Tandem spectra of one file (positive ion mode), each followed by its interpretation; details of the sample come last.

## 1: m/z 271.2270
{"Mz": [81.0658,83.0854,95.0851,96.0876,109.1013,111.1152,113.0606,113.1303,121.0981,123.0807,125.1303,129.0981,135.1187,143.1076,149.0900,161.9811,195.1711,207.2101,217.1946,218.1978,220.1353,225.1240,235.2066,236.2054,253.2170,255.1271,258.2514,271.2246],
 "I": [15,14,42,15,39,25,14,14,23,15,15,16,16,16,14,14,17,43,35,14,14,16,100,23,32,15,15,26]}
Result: Composition C16H31O3+; not identified further. Much of the strong signal is not assigned to this ion. Elutes at 6.3 min.

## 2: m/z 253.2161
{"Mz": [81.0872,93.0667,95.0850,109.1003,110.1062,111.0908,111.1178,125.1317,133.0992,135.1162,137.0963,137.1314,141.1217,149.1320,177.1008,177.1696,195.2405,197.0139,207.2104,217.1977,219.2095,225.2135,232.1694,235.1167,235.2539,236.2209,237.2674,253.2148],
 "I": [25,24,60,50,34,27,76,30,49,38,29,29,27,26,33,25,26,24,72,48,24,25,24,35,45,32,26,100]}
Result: Composition C16H29O2+; not identified further. Much of the strong signal is not assigned to this ion. Elutes at 6.3 min.

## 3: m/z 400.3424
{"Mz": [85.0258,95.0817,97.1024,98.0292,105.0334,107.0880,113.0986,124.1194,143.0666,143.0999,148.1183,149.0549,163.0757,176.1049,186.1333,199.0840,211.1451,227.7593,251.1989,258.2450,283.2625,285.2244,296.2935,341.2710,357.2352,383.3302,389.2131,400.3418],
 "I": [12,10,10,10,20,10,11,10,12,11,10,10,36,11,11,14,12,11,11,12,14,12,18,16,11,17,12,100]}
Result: Best ion formula, uncertain: C23H46NO4+. Elutes at 6.3 min.

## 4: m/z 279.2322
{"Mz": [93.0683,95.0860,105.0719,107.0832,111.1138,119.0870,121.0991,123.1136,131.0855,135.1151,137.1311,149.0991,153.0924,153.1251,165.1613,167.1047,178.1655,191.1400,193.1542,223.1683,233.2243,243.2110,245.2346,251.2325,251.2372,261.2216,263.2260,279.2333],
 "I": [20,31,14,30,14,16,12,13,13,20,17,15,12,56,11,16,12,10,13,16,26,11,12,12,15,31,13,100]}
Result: Composition C18H31O2+; not identified further. This scan alone may not settle the call. Much of the strong signal is not assigned to this ion. Elutes at 6.5 min.

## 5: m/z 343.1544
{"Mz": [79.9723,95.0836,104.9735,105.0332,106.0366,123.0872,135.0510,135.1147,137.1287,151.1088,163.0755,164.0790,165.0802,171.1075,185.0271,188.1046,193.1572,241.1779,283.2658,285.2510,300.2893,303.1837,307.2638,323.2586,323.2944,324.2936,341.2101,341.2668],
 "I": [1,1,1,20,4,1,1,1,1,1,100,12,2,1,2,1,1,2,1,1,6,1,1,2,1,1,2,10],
 "ion": ["","","","C7H5O+","","","","","","","C10H11O2+","","","","","","","","","","","","","","","","",""]}
Result: Tentatively Di(propylene glycol) dibenzoate, CC(COCC(C)OC(=O)c1ccccc1)OC(=O)c1ccccc1 or a related isomer (C20H22O5, [M+H]+). This scan alone may not settle the call. Estimated probability 0.69. Elutes at 6.5 min.
Ranked candidates for C20H22O5 [M+H]+: Di(propylene glycol) dibenzoate, CC(COCC(C)OC(=O)c1ccccc1)OC(=O)c1ccccc1 (0.39); 3-(3-benzoyloxypropoxy)propyl benzoate, O=C(OCCCOCCCOC(=O)c1ccccc1)c1ccccc1 (0.07); 2-(2-benzoyloxypropoxy)propyl benzoate, CC(COC(=O)c1ccccc1)OCC(C)OC(=O)c1ccccc1 (0.07); none of these (0.47)

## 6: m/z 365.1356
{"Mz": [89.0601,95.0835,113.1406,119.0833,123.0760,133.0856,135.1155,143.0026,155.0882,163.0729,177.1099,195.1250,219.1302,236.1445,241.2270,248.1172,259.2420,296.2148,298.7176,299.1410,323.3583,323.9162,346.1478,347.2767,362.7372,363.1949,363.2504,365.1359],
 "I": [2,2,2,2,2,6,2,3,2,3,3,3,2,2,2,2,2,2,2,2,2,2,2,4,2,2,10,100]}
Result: Composition C20H22NaO5+; not identified further. This ion alone may not settle the call. Elutes at 6.6 min.

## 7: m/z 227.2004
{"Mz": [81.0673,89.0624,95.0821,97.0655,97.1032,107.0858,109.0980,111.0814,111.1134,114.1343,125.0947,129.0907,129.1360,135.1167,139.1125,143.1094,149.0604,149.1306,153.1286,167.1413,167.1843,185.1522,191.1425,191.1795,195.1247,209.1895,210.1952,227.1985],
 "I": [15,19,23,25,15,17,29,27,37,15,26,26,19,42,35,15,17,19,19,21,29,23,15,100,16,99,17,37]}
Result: Composition C14H27O2+; not identified further. This scan alone may not settle the call. Elutes at 6.7 min.

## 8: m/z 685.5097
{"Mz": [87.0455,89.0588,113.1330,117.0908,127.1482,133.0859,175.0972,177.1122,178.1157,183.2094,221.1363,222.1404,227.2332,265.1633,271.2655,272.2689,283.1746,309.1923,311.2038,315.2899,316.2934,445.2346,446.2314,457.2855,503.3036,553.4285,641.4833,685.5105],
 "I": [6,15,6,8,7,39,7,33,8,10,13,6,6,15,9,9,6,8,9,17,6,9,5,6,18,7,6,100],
 "ion": ["","C4H9O2+","C8H17+","C6H13O2+","C9H19+","C6H13O3+","C8H15O4+","C8H17O4+","","","","","","C12H25O6+","","","C12H27O7+","C14H29O7+","","C19H39O3+","","","","","C22H47O12+","C29H61O9+","C33H69O11+","precursor"]}
Result: Best ion formula, uncertain: C35H73O12+. Estimated probability 0.54. Elutes at 6.8 min.
Ranked candidates for C35H72O12 [M+H]+: CCCCCCCCCCCCCOCCOCCOCCOCCOCCOCCOCCOCCOCCOCCOCCO (0.41); none of these (0.59)

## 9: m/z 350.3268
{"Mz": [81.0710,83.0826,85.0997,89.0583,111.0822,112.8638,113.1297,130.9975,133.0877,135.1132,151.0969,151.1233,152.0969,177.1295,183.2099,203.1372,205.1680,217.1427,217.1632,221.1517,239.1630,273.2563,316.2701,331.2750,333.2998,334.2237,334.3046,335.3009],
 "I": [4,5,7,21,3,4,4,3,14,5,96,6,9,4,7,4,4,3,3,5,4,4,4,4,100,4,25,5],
 "ion": ["","","","","","","","","","","C6H15O4+","","","","C13H27+","","","","","","","","","","C19H41O4+","","",""]}
Result: Tentatively 2-[2-(2-tridecoxyethoxy)ethoxy]ethanol, CCCCCCCCCCCCCOCCOCCOCCO or a related isomer (C19H40O4, [M+NH4]+). This scan alone may not settle the call. Estimated probability 0.66. Elutes at 6.9 min.
Ranked candidates for C19H40O4 [M+NH4]+: 2-[2-(2-tridecoxyethoxy)ethoxy]ethanol, CCCCCCCCCCCCCOCCOCCOCCO (0.66); none of these (0.34)

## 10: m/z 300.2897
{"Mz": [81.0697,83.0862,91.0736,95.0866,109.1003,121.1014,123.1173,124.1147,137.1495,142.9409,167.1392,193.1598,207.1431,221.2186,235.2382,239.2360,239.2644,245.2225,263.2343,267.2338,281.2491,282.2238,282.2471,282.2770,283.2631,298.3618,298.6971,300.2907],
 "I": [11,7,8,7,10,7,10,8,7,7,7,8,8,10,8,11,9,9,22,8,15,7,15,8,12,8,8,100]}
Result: Best ion formula, uncertain: C18H38NO2+. Elutes at 6.9 min.

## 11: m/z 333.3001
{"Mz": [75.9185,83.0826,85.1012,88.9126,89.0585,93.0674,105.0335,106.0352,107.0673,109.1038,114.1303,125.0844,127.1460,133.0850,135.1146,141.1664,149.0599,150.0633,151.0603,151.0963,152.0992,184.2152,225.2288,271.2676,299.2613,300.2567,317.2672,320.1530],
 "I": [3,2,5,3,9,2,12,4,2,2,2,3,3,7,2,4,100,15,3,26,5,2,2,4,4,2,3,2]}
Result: Composition C19H41O4+; not identified further. This scan alone may not settle the call. Elutes at 7.0 min.

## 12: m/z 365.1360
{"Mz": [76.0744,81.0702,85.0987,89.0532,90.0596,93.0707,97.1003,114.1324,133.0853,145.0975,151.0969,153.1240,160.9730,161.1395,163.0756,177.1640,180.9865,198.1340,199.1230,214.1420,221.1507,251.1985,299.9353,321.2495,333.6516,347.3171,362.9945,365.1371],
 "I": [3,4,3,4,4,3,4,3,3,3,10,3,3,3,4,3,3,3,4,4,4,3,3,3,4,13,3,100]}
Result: Composition C20H22NaO5+; not identified further. This ion alone may not settle the call. Elutes at 7.0 min.

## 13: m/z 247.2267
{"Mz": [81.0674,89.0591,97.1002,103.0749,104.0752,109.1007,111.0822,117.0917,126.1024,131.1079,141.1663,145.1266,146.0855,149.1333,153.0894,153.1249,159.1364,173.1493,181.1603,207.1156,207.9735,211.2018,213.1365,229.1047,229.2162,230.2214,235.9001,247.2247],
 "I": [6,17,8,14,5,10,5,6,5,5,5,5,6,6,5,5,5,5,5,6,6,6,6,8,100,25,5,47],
 "ion": ["","","C7H13+","C5H11O2+","","C8H13+","","C6H13O2+","","","","","","C11H17+","","","","","","","","","","","C14H29O2+","","","precursor"]}
Result: Best ion formula, uncertain: C14H31O3+. Estimated probability 0.78. Elutes at 7.1 min.

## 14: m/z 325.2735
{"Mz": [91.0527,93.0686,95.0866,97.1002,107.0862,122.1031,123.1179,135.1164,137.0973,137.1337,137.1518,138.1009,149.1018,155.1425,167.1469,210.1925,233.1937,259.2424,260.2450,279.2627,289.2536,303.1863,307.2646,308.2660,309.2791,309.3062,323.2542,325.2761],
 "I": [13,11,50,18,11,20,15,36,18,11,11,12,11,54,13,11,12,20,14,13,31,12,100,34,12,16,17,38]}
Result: Composition C20H37O3+; not identified further. Elutes at 7.1 min.

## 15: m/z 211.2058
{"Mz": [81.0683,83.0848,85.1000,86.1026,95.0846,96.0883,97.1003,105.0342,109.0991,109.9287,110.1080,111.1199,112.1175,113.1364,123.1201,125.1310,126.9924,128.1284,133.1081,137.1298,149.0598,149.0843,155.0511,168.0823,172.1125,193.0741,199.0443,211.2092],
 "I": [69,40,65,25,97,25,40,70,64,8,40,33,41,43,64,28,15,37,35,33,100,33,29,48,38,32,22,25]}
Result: Composition C14H27O+; not identified further. This scan alone may not settle the call. Much of the strong signal is not assigned to this ion. Elutes at 7.1 min.

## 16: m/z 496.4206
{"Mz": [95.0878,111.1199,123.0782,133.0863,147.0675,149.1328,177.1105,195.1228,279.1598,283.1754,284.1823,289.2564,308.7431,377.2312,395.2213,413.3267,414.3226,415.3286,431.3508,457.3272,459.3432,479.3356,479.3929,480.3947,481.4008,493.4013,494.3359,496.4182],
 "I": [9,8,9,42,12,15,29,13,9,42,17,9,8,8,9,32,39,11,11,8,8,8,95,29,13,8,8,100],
 "ion": ["","","","","","C11H17+","","C8H19O5+","","C12H27O7+","","","","","","","","","","","","","C26H55O7+","","","","","precursor"]}
Result: Tentatively 3,6,9,12,15,18-Hexaoxadotriacontan-1-ol, CCCCCCCCCCCCCCOCCOCCOCCOCCOCCOCCO or a related isomer (C26H54O7, [M+NH4]+). Estimated probability 0.51. Elutes at 7.1 min.
Ranked candidates for C26H54O7 [M+NH4]+: 3,6,9,12,15,18-Hexaoxadotriacontan-1-ol, CCCCCCCCCCCCCCOCCOCCOCCOCCOCCOCCO (0.51); none of these (0.49)

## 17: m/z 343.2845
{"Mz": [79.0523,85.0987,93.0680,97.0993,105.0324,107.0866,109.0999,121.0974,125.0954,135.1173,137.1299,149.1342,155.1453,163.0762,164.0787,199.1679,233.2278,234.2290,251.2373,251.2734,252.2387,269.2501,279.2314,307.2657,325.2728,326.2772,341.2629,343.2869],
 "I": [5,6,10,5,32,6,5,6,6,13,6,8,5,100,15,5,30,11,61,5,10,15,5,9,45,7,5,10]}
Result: Composition C20H39O4+; not identified further. This scan alone may not settle the call. Elutes at 7.1 min.

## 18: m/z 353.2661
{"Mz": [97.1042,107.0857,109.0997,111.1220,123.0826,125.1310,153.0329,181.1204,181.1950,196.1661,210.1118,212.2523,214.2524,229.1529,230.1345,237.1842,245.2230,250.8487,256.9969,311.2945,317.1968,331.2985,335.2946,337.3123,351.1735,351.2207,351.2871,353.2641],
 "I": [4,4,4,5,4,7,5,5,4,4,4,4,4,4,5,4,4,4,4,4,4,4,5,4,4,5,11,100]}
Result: Best ion formula, uncertain: C19H38NaO4+. This ion alone may not settle the call. Elutes at 7.3 min.

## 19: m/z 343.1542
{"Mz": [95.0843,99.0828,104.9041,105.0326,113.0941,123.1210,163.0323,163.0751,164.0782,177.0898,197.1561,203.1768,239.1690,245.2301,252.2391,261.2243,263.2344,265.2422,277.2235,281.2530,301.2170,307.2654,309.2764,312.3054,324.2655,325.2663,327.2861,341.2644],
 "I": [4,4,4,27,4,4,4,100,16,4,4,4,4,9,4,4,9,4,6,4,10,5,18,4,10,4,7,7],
 "ion": ["","","","C7H5O+","","","","C10H11O2+","","","","","","","","","","","","","","","","","","","",""]}
Result: Likely Di(propylene glycol) dibenzoate, CC(COCC(C)OC(=O)c1ccccc1)OC(=O)c1ccccc1 or a close isomer (C20H22O5, [M+H]+). Estimated probability 0.74. Elutes at 7.3 min.
Ranked candidates for C20H22O5 [M+H]+: Di(propylene glycol) dibenzoate, CC(COCC(C)OC(=O)c1ccccc1)OC(=O)c1ccccc1 (0.43); 2-(2-benzoyloxypropoxy)propyl benzoate, CC(COC(=O)c1ccccc1)OCC(C)OC(=O)c1ccccc1 (0.06); 3-(3-benzoyloxypropoxy)propyl benzoate, O=C(OCCCOCCCOC(=O)c1ccccc1)c1ccccc1 (0.05); none of these (0.46)

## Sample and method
Species: Homo sapiens
Instrument: maXis
Preparation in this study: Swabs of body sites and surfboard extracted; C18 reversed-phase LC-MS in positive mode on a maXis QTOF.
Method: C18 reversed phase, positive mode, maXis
Material: skin swab: Head
Dataset: Surferbiome Ireland
